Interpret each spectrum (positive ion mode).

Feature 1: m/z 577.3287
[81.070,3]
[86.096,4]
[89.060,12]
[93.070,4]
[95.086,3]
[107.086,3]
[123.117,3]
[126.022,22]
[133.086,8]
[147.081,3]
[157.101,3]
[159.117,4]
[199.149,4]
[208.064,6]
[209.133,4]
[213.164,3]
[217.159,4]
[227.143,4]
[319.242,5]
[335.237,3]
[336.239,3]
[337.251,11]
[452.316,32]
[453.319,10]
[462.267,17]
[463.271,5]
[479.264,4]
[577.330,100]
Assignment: Best ion formula, uncertain: C31H49N2O6S+. RT 210 s.
Peak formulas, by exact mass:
- 577.330 = C31H49N2O6S+ precursor
- 479.264 = C30H39O3S+ loss of CH10N2O3
- 452.316 = C29H42NO3+
- 336.239 = C16H34NO6+
- 227.143 = C16H19O+
- 217.159 = C15H21O+
- 213.164 = C16H21+
- 208.064 = C7H14NO4S+
- 199.149 = C15H19+
- 159.117 = C12H15+
- 157.101 = C12H13+
- 147.081 = C10H11O+
- 126.022 = C2H8NO3S+
- 123.117 = C9H15+
- 107.086 = C8H11+
- 95.086 = C7H11+
- 93.070 = C7H9+
- 86.096 = C5H12N+
- 81.070 = C6H9+

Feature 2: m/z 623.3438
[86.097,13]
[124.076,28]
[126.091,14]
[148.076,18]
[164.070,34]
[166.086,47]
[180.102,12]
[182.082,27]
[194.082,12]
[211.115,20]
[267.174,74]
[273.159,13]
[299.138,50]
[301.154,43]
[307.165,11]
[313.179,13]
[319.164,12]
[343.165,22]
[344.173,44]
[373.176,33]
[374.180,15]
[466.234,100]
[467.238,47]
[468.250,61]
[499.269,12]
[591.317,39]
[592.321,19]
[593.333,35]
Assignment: Likely formula C34H46N4O7 ([M+H]+, ion C34H47N4O7+). A better scan would help confirm this. RT 208 s.
Peak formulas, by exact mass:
- 593.333 = C33H45N4O6+ loss of CH2O
- 591.317 = C33H43N4O6+ loss of CH4O
- 499.269 = C29H39O7+
- 468.250 = C26H34N3O5+
- 466.234 = C26H32N3O5+
- 373.176 = C20H25N2O5+
- 344.173 = C19H24N2O4+•
- 343.165 = C19H23N2O4+
- 319.164 = C17H23N2O4+
- 313.179 = C20H25O3+
- 307.165 = C16H23N2O4+
- 301.154 = C17H21N2O3+
- 299.138 = C17H19N2O3+
- 273.159 = C16H21N2O2+
- 267.174 = C19H23O+
- 194.082 = C10H12NO3+
- 182.082 = C9H12NO3+
- 180.102 = C10H14NO2+
- 166.086 = C9H12NO2+
- 164.070 = C9H10NO2+
- 148.076 = C9H10NO+
- 126.091 = C7H12NO+
- 124.076 = C7H10NO+
- 86.097 = C5H12N+

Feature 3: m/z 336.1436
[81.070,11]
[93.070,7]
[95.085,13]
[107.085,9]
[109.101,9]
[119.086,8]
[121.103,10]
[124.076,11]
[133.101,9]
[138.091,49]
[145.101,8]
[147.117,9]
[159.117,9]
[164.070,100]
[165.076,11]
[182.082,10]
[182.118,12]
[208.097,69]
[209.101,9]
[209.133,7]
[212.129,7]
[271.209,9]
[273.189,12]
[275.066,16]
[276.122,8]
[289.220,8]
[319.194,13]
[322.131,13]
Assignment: Low-mass fragments fit 159.117 C12H15+, 147.117 C11H15+, 145.101 C11H13+, 133.101 C10H13+, 119.086 C9H11+, 109.101 C8H13+, 107.085 C8H11+, 95.085 C7H11+, 93.070 C7H9+, 81.070 C6H9+. Candidate ion formulas, none certain: C17H22NO6+ (79% of fragment height). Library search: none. RT 212 s.

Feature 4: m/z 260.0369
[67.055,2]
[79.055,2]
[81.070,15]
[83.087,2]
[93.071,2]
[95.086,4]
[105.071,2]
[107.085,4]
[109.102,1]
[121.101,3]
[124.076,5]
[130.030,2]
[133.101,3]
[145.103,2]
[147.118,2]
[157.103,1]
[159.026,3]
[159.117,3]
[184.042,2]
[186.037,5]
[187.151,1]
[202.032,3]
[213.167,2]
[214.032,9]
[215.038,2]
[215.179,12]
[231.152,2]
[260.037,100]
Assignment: Precursor loses CH2O2 to 214.032, C2H2O3 to 186.037. Low-mass fragments fit 79.055 C6H7+. No formula scored well. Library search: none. RT 207 s.

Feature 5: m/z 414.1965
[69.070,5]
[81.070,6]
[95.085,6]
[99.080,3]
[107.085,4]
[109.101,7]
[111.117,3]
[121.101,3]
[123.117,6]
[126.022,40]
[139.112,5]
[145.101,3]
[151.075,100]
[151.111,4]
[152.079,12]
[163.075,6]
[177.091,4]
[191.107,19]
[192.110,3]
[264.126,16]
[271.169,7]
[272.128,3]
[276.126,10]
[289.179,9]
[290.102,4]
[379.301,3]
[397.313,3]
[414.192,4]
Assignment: Likely formula C20H31NO6S ([M+H]+, ion C20H32NO6S+). A better scan would help confirm this. RT 205 s.
Structure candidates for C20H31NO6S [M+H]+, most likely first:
- Cc1c(O)cc2c(c1C)OC(C)(CCCC(C)C(=O)NCCS(=O)(=O)O)CC2 (in silico): 13%
- none of these: 87%
Peak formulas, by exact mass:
- 414.192 = C20H32NO6S+ precursor
- 289.179 = C18H25O3+
- 276.126 = C12H22NO4S+
- 271.169 = C18H23O2+
- 264.126 = C11H22NO4S+
- 191.107 = C12H15O2+
- 177.091 = C11H13O2+
- 163.075 = C10H11O2+
- 151.075 = C9H11O2+
- 139.112 = C9H15O+
- 126.022 = C2H8NO3S+
- 123.117 = C9H15+
- 109.101 = C8H13+
- 107.085 = C8H11+
- 95.085 = C7H11+
- 81.070 = C6H9+
- 69.070 = C5H9+

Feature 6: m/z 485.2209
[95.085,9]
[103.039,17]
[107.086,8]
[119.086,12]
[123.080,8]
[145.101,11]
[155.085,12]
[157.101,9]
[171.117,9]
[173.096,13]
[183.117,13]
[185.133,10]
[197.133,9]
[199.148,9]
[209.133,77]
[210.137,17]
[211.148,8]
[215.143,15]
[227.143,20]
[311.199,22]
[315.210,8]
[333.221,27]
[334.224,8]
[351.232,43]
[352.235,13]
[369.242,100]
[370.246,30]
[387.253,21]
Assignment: Likely formula C24H36O8S ([M+H]+, ion C24H37O8S+). Class: Steroids and steroid derivatives. RT 211 s.
Peak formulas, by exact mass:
- 387.253 = C24H35O4+ loss of H2O4S
- 311.199 = C21H27O2+
- 227.143 = C16H19O+
- 215.143 = C15H19O+
- 211.148 = C16H19+
- 209.133 = C16H17+
- 199.148 = C15H19+
- 197.133 = C15H17+
- 185.133 = C14H17+
- 183.117 = C14H15+
- 173.096 = C12H13O+
- 171.117 = C13H15+
- 157.101 = C12H13+
- 155.085 = C12H11+
- 145.101 = C11H13+
- 123.080 = C8H11O+
- 119.086 = C9H11+
- 107.086 = C8H11+
- 103.039 = C4H7O3+
- 95.085 = C7H11+

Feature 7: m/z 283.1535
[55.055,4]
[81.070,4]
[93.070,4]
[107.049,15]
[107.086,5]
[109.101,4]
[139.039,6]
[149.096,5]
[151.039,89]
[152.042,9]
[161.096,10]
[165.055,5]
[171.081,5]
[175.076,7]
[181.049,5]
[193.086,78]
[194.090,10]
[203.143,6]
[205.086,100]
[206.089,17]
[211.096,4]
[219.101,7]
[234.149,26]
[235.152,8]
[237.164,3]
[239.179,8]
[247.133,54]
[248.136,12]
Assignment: Likely formula C15H22O5 ([M+H]+, ion C15H23O5+). RT 205 s.
Peak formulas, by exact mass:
- 247.133 = C15H19O3+ loss of 2 H2O
- 219.101 = C13H15O3+ loss of C2H8O2
- 205.086 = C12H13O3+ loss of C3H10O2
- 203.143 = C14H19O+ loss of CH4O4
- 193.086 = C11H13O3+ loss of C4H10O2
- 181.049 = C9H9O4+
- 171.081 = C12H11O+
- 165.055 = C9H9O3+
- 161.096 = C11H13O+
- 151.039 = C8H7O3+
- 149.096 = C10H13O+
- 139.039 = C7H7O3+
- 107.086 = C8H11+
- 107.049 = C7H7O+
- 55.055 = C4H7+

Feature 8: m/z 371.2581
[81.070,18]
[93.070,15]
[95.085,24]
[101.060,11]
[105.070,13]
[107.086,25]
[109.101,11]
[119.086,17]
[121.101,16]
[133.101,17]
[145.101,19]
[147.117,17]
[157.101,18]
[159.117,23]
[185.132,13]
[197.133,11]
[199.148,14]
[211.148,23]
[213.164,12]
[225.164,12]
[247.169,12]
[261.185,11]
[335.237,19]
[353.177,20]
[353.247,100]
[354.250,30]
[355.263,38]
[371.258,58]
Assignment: Likely formula C24H38O5 ([M+H-2H2O]+, ion C24H35O3+). Class: Steroids and steroid derivatives. RT 207 s.
Structure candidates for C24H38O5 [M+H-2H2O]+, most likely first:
- CC(CCC(=O)O)C1CCC2C3C(=CC(O)C12C)C1(C)CCC(O)CC1CC3O: 23%
- none of these: 77%
Peak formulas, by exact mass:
- 371.258 = C24H35O3+ precursor
- 353.247 = C24H33O2+ loss of H2O
- 335.237 = C24H31O+ loss of 2 H2O
- 261.185 = C17H25O2+
- 247.169 = C16H23O2+
- 225.164 = C17H21+
- 213.164 = C16H21+
- 211.148 = C16H19+
- 199.148 = C15H19+
- 197.133 = C15H17+
- 185.132 = C14H17+
- 159.117 = C12H15+
- 157.101 = C12H13+
- 147.117 = C11H15+
- 145.101 = C11H13+
- 133.101 = C10H13+
- 121.101 = C9H13+
- 119.086 = C9H11+
- 109.101 = C8H13+
- 107.086 = C8H11+
- 105.070 = C8H9+
- 101.060 = C5H9O2+
- 95.085 = C7H11+
- 93.070 = C7H9+
- 81.070 = C6H9+

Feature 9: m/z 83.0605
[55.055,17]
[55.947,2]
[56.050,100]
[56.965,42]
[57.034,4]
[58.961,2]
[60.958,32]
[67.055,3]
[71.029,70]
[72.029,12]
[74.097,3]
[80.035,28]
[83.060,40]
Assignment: Composition C4H7N2+; not identified further. A better scan would help confirm this. Much of the strong signal is not assigned to this ion. RT 210 s.

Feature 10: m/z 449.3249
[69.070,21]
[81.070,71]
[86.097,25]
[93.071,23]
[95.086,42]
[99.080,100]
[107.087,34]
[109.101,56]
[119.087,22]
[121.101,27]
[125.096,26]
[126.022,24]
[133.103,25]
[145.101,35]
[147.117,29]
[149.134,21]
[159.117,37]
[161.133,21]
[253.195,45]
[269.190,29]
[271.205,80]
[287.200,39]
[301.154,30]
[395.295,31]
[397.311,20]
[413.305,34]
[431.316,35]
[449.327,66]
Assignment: Precursor loses H2O to 431.316, 2 H2O to 413.305, 3 H2O to 395.295. Low-mass fragments fit 161.133 C12H17+, 159.117 C12H15+, 147.117 C11H15+, 145.101 C11H13+, 121.101 C9H13+, 109.101 C8H13+, 95.086 C7H11+, 93.071 C7H9+, 86.097 C5H12N+, 81.070 C6H9+, 69.070 C5H9+. Commonly read as 86.097 (leucine or isoleucine immonium), though other structures fit. No formula scored well. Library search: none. RT 204 s.

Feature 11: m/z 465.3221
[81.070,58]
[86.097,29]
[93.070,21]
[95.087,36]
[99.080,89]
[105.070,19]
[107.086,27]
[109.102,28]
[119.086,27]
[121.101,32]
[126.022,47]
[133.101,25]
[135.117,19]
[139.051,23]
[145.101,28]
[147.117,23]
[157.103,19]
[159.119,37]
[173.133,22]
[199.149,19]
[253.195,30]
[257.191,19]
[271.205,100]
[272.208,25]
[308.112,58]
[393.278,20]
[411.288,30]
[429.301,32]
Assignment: Precursor loses 2 H2O to 429.301. Low-mass fragments fit 173.133 C13H17+, 147.117 C11H15+, 145.101 C11H13+, 135.117 C10H15+, 133.101 C10H13+, 121.101 C9H13+, 119.086 C9H11+, 107.086 C8H11+, 105.070 C8H9+, 95.087 C7H11+, 93.070 C7H9+, 86.097 C5H12N+, 81.070 C6H9+. Commonly read as 86.097 (leucine or isoleucine immonium), though other structures fit. No formula scored well. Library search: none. RT 206 s.

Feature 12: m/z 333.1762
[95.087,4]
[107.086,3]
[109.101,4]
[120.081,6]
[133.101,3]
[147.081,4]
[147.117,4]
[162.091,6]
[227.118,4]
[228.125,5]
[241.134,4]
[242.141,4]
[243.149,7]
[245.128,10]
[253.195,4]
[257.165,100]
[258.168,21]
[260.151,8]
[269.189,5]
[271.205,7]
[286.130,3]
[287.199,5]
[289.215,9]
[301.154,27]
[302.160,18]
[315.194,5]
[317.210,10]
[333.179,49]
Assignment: Best ion formula, uncertain: C16H26N2NaO4+. This spectrum alone may not be enough to confirm it. RT 203 s.
Peak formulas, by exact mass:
- 333.179 = C16H26N2NaO4+ precursor
- 302.160 = C15H23N2NaO3+•
- 301.154 = C15H22N2NaO3+ loss of CH4O
- 257.165 = C16H21N2O+ loss of H5NaO3
- 245.128 = C14H17N2O2+ loss of C2H9NaO2
- 243.149 = C15H19N2O+ loss of CH7NaO3
- 162.091 = C10H12NO+
- 147.081 = C10H11O+
- 120.081 = C8H10N+
- 95.087 = C7H11+

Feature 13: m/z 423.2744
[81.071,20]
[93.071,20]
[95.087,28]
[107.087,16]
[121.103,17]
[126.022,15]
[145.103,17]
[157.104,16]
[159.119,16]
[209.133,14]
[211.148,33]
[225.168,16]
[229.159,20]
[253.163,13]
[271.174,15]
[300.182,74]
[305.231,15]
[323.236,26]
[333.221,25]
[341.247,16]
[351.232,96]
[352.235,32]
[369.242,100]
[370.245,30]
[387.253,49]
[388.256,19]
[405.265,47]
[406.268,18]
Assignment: Likely formula C24H38O6 ([M+H]+, ion C24H39O6+). RT 211 s.

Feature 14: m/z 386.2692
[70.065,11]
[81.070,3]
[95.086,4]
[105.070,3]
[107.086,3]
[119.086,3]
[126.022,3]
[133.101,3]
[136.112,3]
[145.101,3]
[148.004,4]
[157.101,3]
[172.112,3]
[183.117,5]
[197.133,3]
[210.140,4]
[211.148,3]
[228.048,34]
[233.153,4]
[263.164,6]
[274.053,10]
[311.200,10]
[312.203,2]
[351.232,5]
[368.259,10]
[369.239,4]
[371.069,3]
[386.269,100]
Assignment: Best ion formula, uncertain: C24H36NO3+. A better scan would help confirm this. RT 204 s.
Peak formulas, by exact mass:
- 386.269 = C24H36NO3+ precursor
- 368.259 = C24H34NO2+ loss of H2O
- 351.232 = C24H31O2+ loss of H2O + NH3
- 311.200 = C21H27O2+ loss of C3H9NO
- 263.164 = C16H23O3+
- 233.153 = C15H21O2+
- 211.148 = C16H19+
- 210.140 = C16H18+•
- 197.133 = C15H17+
- 183.117 = C14H15+
- 172.112 = C12H14N+
- 157.101 = C12H13+
- 145.101 = C11H13+
- 136.112 = C9H14N+
- 133.101 = C10H13+
- 119.086 = C9H11+
- 107.086 = C8H11+
- 105.070 = C8H9+
- 95.086 = C7H11+
- 81.070 = C6H9+
- 70.065 = C4H8N+

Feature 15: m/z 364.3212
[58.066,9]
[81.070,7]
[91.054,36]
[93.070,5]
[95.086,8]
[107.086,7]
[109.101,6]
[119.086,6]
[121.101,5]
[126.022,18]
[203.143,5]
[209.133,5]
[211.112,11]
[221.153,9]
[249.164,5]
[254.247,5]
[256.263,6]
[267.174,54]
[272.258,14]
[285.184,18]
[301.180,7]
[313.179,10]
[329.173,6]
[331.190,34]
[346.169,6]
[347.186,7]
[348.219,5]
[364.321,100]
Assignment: Composition C23H42NO2+; not identified further. RT 206 s.

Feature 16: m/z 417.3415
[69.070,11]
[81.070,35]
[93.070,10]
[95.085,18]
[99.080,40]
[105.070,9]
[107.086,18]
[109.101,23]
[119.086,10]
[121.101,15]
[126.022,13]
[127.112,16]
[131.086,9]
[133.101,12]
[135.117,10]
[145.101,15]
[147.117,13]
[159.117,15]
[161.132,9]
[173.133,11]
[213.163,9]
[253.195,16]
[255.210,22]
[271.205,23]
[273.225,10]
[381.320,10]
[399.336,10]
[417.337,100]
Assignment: Precursor loses 2 H2O to 381.320. Low-mass fragments fit 173.133 C13H17+, 161.132 C12H17+, 159.117 C12H15+, 147.117 C11H15+, 145.101 C11H13+, 135.117 C10H15+, 133.101 C10H13+, 131.086 C10H11+, 121.101 C9H13+, 119.086 C9H11+, 109.101 C8H13+, 107.086 C8H11+, 105.070 C8H9+, 95.085 C7H11+, 93.070 C7H9+, 81.070 C6H9+, 69.070 C5H9+. No formula scored well. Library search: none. RT 212 s.

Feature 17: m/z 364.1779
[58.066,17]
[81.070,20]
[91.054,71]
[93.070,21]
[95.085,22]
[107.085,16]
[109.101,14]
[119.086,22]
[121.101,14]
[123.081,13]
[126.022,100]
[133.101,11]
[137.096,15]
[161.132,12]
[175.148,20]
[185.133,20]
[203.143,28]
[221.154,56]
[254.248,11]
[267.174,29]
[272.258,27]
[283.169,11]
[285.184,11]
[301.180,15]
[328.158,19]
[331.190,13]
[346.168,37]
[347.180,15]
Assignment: A weak lead: FA 14:2;O2 amide of taurine, C16H29NO6S, [M+H]+. RT 204 s.
Peak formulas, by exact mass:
- 346.168 = C16H28NO5S+ loss of H2O
- 328.158 = C16H26NO4S+ loss of 2 H2O
- 221.154 = C14H21O2+
- 203.143 = C14H19O+
- 185.133 = C14H17+
- 175.148 = C13H19+
- 161.132 = C12H17+
- 137.096 = C9H13O+
- 133.101 = C10H13+
- 126.022 = C2H8NO3S+
- 123.081 = C8H11O+
- 121.101 = C9H13+
- 119.086 = C9H11+
- 109.101 = C8H13+
- 107.085 = C8H11+
- 95.085 = C7H11+
- 93.070 = C7H9+
- 91.054 = C7H7+
- 81.070 = C6H9+
- 58.066 = C3H8N+

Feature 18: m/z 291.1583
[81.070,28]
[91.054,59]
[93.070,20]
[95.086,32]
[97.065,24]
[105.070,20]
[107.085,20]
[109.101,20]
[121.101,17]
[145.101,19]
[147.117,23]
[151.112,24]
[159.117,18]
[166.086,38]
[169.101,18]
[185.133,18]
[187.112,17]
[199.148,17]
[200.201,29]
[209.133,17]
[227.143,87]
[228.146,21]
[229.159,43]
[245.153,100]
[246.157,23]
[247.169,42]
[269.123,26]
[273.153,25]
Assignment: Precursor loses CO2 to 247.169, CH2O2 to 245.153, CH2O2 + H2O to 227.143, C6H10O4 to 145.101. Candidate ion formulas, none certain: C17H23O4+ (73% of fragment height). The first would be C17H22O4 as [M+H]+. Under C17H23O4+: fragments: 247.169 C16H23O2+, 245.153 C16H21O2+, 229.159 C16H21O+, 227.143 C16H19O+, 209.133 C16H17+, 199.148 C15H19+, 187.112 C13H15O+, 185.133 C14H17+, 169.101 C13H13+, 159.117 C12H15+, 151.112 C10H15O+, 147.117 C11H15+, 145.101 C11H13+, 121.101 C9H13+, 109.101 C8H13+, 107.085 C8H11+, 105.070 C8H9+, 97.065 C6H9O+, 95.086 C7H11+, 93.070 C7H9+, 91.054 C7H7+, 81.070 C6H9+. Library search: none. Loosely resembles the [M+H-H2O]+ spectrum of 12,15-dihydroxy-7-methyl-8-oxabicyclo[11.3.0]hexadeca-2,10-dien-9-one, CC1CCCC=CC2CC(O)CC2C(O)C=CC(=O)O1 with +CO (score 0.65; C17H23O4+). RT 205 s.

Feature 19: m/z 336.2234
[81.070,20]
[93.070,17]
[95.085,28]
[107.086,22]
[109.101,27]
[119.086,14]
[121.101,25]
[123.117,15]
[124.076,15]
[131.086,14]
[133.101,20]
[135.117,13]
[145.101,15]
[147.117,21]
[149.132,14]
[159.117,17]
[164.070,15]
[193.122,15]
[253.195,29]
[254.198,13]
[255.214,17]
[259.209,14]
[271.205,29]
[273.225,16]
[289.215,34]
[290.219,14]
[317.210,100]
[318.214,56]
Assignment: Likely formula C20H30O4 ([M+H]+, ion C20H31O4+). What was isolated is the M+1 isotope of that ion. RT 204 s.

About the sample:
Source: Mus musculus
Instrument: Q-Exactive
Preparation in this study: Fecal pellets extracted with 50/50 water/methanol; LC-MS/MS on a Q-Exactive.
Time: collection 2
Cage: 7
Dose: 6 weeks
Genotype: LDLR knockout
Medium: high-fat diet
Latitude and longitude as deposited: 32.84 N, 117.26 W
Treatment: room air control
Setting: On counter
Extract: 50/50 water/methanol
Material: feces
Data set: Mouse Fecal Metabolites
